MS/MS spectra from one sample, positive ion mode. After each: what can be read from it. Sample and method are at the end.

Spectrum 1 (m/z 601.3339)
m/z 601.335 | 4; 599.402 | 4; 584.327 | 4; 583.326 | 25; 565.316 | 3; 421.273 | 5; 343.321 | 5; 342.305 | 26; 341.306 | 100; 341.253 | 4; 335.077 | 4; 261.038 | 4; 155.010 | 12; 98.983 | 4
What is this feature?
Ion formula C27H54O12P+; adduct and structure open. A better scan would help confirm this. Retention time: 8.4 min.

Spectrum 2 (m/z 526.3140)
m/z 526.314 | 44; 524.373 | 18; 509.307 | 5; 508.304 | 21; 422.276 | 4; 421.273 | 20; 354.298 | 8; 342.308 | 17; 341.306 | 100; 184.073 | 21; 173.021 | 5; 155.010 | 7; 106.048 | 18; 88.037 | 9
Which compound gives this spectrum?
Ion formula C24H49NO9P+; adduct and structure open. A better scan would help confirm this. Retention time: 8.4 min.

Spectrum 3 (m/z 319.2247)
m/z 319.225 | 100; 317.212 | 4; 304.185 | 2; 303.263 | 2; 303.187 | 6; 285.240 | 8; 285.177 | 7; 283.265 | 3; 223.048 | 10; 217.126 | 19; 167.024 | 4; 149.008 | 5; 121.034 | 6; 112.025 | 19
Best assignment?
Ion formula C18H32NaO3+; adduct and structure open. This ion alone may not settle the call. Retention time: 8.4 min.

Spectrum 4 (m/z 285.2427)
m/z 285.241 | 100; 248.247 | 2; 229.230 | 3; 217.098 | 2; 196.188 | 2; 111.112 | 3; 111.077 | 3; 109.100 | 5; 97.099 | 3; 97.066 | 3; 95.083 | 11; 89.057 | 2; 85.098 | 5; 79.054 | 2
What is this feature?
Ion formula C17H33O3+; adduct and structure open. Retention time: 8.4 min.

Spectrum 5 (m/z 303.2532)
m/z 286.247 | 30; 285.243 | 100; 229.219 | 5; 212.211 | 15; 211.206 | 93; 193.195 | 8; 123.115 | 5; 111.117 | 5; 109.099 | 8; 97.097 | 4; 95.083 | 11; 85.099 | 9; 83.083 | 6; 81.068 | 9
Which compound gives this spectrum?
Ion formula C17H35O4+; adduct and structure open. A better scan would help confirm this. Retention time: 8.4 min.

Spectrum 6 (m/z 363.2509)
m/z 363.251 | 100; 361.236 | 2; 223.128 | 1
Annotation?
Best ion formula, uncertain: C20H36NaO4+. A better scan would help confirm this. Retention time: 8.4 min.

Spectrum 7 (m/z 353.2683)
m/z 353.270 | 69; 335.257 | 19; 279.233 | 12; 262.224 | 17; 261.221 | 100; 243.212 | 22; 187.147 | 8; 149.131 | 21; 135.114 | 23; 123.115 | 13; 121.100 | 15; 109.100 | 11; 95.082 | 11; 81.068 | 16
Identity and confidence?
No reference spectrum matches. Tentative formulas, best first: C21H37O4+ (32% of fragment height). Top candidate: [M+H]+ of C21H36O4. Under C21H37O4+: assigned ions: 335.257 C21H35O3+, 261.221 C18H29O+, 187.147 C14H19+, 121.100 C9H13+. Losses from the precursor: H2O to 335.257. Retention time: 8.5 min.

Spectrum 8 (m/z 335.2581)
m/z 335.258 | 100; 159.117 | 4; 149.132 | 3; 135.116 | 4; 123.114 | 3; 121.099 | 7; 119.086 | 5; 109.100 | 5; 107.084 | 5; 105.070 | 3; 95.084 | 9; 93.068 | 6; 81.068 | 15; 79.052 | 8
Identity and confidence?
Ion formula C21H35O3+; adduct and structure open. A better scan would help confirm this. Retention time: 8.5 min.

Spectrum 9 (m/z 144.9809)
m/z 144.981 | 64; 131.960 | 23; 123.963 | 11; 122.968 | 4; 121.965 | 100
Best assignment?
Likely inorganic or metal-containing ion. Retention time: 8.5 min.

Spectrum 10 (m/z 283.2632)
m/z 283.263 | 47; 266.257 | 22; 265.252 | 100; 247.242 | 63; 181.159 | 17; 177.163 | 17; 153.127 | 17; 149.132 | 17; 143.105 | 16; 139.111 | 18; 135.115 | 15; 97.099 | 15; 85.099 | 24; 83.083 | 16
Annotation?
Ion C18H35O2+, likely [M+H]+ of C18H34O2; structure open. Class: Fatty Acyls. A better scan would help confirm this. Retention time: 8.6 min.
Peak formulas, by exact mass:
  139.111: C9H15O+ loss of C9H20O
  143.105: C8H15O2+ loss of C10H20
  149.132: C11H17+ loss of C7H18O2
  153.127: C10H17O+ loss of C8H18O
  247.242: C18H31+ loss of 2 H2O
  265.252: C18H33O+ loss of H2O
  283.263: precursor

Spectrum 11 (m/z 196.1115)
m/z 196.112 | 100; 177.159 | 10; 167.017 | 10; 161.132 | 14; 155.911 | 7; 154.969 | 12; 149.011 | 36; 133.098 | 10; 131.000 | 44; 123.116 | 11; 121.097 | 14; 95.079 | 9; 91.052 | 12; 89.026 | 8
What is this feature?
Best ion formula, uncertain: C14H14N+. Possibly formed in the source. Some main peaks are unassigned, so the spectrum may be mixed. Retention time: 8.6 min.

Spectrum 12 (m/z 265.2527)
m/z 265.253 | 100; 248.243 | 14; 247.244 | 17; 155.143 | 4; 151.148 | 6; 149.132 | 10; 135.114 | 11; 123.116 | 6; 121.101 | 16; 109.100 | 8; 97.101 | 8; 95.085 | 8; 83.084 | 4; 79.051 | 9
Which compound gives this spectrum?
Ion formula C18H33O+; adduct and structure open. Retention time: 8.6 min.

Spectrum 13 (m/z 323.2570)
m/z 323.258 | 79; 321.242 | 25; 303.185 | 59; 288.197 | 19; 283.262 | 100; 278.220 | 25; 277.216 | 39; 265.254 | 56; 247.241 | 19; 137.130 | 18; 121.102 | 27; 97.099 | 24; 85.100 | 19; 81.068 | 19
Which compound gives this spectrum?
Best ion formula, uncertain: C20H35O3+. A better scan would help confirm this. Retention time: 8.6 min.

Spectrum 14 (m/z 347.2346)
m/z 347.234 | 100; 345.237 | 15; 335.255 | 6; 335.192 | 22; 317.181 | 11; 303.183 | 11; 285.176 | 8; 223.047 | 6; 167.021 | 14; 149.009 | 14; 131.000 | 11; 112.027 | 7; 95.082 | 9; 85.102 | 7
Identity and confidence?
Best ion formula, uncertain: C18H36O4P+. Possibly formed in the source. Retention time: 8.6 min.

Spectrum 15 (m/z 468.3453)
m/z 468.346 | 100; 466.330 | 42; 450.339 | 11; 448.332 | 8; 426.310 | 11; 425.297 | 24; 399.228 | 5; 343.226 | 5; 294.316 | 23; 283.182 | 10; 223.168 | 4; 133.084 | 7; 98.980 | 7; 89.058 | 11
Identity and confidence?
Best ion formula, uncertain: C23H51NO6P+. Retention time: 8.6 min.

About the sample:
Source: Mus musculus
MS platform: maXis
Preparation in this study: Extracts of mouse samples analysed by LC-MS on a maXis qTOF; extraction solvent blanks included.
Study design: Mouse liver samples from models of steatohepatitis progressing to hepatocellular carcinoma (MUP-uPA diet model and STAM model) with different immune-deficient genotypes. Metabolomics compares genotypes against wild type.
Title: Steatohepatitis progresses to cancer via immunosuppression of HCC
